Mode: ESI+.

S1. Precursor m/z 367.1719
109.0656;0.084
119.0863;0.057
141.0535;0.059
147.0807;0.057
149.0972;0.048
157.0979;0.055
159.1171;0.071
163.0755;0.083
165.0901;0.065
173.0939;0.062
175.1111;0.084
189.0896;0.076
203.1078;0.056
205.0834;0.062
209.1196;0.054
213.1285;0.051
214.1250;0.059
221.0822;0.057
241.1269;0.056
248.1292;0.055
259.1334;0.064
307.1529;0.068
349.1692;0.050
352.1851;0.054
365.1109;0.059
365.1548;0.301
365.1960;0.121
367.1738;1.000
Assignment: Ion formula probably C17H28NaO7+. RT = 3.0 min

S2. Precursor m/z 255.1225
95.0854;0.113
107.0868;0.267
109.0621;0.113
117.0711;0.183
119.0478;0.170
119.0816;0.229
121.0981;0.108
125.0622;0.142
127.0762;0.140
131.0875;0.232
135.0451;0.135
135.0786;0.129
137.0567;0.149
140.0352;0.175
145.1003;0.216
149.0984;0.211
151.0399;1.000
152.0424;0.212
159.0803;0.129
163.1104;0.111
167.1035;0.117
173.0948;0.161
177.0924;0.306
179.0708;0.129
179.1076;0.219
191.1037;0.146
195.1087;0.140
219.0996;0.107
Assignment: Ion formula probably C13H19O5+. RT = 2.9 min

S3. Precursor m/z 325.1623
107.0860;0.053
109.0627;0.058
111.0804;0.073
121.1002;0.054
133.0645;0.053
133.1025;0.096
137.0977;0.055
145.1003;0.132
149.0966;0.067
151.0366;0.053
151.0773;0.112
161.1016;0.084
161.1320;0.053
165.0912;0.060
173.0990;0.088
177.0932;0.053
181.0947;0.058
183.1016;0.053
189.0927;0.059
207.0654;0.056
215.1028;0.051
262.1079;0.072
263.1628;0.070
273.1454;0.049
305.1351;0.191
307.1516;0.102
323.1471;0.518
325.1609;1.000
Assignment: Ion formula probably C15H26NaO6+. A better scan would help confirm this. RT = 3.1 min

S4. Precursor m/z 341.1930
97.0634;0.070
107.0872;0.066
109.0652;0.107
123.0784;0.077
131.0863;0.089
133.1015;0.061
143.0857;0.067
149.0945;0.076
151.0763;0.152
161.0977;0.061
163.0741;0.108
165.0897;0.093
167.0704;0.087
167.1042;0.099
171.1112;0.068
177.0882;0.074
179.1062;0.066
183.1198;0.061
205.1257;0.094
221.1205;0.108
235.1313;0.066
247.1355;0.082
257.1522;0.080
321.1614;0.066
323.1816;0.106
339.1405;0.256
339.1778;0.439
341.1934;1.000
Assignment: Mass differences fit H2O to 323.1816. Fragments with one fitting formula: 143.0857 C11H11+, 133.1015 C10H13+, 109.0652 C7H9O+. Formula: undetermined. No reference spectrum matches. RT = 3.0 min

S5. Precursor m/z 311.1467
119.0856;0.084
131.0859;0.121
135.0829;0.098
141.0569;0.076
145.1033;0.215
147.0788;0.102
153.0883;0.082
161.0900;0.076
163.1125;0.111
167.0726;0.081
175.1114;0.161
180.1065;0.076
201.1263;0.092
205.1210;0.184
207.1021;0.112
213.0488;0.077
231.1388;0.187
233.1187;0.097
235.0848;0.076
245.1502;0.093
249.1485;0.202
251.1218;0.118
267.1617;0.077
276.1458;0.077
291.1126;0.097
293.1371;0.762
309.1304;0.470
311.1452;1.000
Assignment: Mass differences fit H2O to 293.1371. Fragments with one fitting formula: 131.0859 C10H11+, 119.0856 C9H11+. Formula: undetermined. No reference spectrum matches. RT = 2.9 min

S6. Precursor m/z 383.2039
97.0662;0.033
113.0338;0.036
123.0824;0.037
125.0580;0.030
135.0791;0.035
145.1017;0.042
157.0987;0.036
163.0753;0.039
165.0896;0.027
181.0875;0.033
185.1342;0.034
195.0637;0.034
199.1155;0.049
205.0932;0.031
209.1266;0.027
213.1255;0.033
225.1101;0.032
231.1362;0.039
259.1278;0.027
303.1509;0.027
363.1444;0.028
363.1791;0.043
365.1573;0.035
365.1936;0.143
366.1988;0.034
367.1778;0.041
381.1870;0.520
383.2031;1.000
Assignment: Mass differences fit H2O to 365.1936. Fragments with one fitting formula: 145.1017 C11H13+, 113.0338 C4H5N2O2+. Tentative formulas, best first: C16H27N6O5+, score 0.11. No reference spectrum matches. RT = 3.0 min

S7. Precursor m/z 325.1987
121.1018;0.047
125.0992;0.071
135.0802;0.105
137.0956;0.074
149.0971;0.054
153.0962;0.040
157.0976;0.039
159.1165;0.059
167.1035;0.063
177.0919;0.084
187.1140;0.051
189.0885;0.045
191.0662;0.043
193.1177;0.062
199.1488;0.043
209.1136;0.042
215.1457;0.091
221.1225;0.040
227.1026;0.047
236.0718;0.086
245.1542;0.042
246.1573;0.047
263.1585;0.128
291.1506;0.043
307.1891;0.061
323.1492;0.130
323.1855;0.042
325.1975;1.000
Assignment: Ion formula probably C16H30NaO5+. A better scan would help confirm this. RT = 3.2 min

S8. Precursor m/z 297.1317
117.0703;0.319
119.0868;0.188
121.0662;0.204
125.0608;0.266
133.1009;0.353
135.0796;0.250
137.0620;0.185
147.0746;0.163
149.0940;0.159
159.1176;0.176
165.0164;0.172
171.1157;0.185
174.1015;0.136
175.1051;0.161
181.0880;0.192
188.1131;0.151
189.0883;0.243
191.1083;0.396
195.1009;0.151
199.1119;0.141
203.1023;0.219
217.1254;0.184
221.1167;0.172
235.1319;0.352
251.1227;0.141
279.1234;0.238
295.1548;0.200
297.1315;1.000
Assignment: Ion formula probably C13H22NaO6+. A better scan would help confirm this. RT = 3.0 min

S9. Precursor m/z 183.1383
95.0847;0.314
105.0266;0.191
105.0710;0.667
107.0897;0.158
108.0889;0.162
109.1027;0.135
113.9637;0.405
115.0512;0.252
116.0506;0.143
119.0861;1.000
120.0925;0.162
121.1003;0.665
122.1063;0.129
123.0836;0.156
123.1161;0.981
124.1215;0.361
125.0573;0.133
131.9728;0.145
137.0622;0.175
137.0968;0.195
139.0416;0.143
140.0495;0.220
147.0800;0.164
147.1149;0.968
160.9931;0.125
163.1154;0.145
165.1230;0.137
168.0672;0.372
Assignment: Composition C11H19O2+; not identified further. A better scan would help confirm this. RT = 2.8 min

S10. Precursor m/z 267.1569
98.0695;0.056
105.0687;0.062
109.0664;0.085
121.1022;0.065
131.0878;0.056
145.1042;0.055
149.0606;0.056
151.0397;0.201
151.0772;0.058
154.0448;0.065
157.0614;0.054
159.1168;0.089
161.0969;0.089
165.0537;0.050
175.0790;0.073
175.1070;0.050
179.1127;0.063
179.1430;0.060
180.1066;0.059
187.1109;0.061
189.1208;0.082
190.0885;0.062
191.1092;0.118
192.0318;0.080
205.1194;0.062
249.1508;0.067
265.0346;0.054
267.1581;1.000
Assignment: Formula: undetermined. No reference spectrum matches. RT = 2.9 min

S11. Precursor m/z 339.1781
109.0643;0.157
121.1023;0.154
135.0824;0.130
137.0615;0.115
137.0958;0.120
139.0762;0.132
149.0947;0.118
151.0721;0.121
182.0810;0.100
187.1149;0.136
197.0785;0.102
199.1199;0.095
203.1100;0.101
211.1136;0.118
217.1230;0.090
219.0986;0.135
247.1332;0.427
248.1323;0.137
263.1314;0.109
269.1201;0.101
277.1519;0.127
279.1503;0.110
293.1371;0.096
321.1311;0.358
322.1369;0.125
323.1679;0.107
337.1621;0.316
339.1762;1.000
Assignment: Ion formula probably C16H28NaO6+. A better scan would help confirm this. RT = 3.0 min

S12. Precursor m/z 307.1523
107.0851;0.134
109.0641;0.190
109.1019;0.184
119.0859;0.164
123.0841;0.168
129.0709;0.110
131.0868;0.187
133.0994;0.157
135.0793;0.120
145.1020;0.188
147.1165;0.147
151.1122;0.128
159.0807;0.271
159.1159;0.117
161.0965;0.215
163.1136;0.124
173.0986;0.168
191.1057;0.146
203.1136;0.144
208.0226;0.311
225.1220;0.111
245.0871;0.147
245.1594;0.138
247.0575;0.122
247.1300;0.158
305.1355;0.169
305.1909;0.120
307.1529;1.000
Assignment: Ion formula probably C15H24NaO5+. A better scan would help confirm this. RT = 3.1 min

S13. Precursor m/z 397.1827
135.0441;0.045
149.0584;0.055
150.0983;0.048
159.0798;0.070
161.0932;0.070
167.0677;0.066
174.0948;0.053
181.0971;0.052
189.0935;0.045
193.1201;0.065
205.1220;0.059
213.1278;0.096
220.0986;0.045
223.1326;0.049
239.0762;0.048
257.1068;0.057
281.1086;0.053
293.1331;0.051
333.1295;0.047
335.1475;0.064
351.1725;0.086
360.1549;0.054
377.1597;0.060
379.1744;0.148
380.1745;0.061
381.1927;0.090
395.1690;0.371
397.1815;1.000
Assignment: Ion formula probably C18H30NaO8+. RT = 2.9 min

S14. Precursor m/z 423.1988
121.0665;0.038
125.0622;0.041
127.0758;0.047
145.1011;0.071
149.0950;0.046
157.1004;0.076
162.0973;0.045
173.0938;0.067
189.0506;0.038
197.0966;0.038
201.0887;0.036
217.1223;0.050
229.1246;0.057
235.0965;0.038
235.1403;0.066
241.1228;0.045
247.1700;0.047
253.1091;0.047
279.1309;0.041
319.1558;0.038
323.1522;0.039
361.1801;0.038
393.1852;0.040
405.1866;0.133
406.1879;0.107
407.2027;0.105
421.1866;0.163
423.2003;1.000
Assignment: Ion formula probably C20H32NaO8+. RT = 3.1 min

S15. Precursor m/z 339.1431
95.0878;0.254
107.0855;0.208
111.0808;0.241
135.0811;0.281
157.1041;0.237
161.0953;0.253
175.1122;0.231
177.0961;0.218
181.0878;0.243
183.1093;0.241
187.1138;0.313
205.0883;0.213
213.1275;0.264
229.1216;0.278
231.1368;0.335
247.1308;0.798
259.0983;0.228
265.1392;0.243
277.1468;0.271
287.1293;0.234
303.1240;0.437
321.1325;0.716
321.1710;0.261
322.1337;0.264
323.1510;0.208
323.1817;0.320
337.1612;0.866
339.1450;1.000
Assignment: Ion formula probably C17H23O7+. RT = 3.0 min

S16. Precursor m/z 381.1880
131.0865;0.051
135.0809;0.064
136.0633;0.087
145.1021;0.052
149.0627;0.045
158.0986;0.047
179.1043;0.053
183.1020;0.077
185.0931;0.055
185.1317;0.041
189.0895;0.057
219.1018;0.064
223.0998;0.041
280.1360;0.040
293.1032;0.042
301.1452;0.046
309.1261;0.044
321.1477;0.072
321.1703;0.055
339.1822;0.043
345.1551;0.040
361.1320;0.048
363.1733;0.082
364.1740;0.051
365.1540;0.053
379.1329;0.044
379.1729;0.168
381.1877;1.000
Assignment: Ion formula probably C18H30NaO7+. RT = 3.0 min

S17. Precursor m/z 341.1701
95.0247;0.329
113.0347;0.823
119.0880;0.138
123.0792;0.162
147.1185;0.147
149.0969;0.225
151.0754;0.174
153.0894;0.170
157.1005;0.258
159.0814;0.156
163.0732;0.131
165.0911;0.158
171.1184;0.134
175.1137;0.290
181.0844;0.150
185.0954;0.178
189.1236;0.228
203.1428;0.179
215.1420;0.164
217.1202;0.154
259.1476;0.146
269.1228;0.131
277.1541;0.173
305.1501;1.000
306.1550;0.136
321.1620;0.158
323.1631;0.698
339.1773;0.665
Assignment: Ion formula probably C16H25N2O6+. A better scan would help confirm this. RT = 3.2 min

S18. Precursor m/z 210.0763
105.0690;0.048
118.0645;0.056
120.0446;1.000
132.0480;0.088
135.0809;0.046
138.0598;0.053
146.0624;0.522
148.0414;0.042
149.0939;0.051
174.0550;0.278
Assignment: Ion C10H12NO4+, likely [M+H]+ of C10H11NO4; structure open. A better scan would help confirm this. RT = 3.2 min.
Peaks:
- 105.0690 C8H9+
- 118.0645 C8H8N+ loss of C2H4O4
- 120.0446 C7H6NO+ loss of C3H6O3
- 135.0809 C9H11O+ loss of CHNO3
- 174.0550 C10H8NO2+ loss of 2 H2O
Ranked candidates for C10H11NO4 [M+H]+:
- 2-[[(2S)-2-Hydroxy-1-oxopropyl]amino]benzoic acid, CC(O)C(=O)Nc1ccccc1C(=O)O, p=34%
- something else, p=66%

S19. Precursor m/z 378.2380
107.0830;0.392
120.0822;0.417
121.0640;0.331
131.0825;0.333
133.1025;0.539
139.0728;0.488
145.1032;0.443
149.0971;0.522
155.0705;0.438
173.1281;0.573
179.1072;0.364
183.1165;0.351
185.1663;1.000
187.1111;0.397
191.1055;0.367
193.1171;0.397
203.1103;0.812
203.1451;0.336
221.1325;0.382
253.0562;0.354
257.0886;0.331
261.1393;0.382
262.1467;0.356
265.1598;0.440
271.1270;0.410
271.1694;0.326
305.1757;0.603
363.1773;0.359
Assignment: Ion formula probably C20H32N3O4+. A better scan would help confirm this. RT = 3.2 min

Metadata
Organism: Atta texana
MS platform: maXis
Study design: A laboratory Atta texana fungus garden fed maple leaves was deconstructed into maple leaves, four fungus garden layers (A to D, top to bottom) and three trash locations (top, middle, bottom). Extracts were profiled by LC-MS/MS to map how molecules change as plant material passes through the garden.
Material: fungus garden
Method: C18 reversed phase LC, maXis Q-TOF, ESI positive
Extract: dichloromethane-methanol (2:1)
Setting: fungus garden layer D
Study: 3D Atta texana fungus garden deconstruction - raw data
